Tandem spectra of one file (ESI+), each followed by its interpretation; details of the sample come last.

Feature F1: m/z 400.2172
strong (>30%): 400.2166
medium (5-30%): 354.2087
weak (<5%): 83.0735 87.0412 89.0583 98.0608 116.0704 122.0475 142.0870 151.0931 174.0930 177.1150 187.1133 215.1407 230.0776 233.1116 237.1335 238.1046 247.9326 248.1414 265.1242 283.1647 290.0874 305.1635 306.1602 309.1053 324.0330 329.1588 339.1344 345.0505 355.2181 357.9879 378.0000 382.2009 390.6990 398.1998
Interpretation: Ion formula probably C16H34NO10+. The call may need more than this one scan. tR 113 s.

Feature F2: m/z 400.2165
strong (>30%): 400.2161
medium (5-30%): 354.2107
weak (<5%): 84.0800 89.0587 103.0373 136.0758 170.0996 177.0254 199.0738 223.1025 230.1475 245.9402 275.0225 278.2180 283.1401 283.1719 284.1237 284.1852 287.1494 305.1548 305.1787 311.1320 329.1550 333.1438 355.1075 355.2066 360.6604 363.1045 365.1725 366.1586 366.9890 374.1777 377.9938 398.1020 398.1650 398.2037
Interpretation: By mass alone: 136.0758 C8H10NO+, 103.0373 C4H7O3+, 89.0587 C4H9O2+, 84.0800 C5H10N+. Often a marker: 136.0758 (tyrosine immonium), 89.0587 (polyethylene glycol unit); isomers are possible. tR 114 s.

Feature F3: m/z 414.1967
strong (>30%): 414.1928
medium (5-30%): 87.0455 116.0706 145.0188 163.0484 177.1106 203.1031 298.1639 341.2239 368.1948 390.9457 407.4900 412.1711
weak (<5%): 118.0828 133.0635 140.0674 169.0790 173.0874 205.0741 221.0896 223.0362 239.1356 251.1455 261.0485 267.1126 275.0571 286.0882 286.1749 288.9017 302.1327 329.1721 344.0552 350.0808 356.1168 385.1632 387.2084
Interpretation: By mass alone: 116.0706 C5H10NO2+. tR 113 s.

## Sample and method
Organism: Homo sapiens
Mass spectrometer: maXis
Study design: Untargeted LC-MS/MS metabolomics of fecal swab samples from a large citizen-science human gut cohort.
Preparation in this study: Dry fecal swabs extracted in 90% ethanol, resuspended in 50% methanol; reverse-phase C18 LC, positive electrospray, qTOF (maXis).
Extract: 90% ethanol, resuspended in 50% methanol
Material: feces
Project: AmericanGut3K dataset
Repository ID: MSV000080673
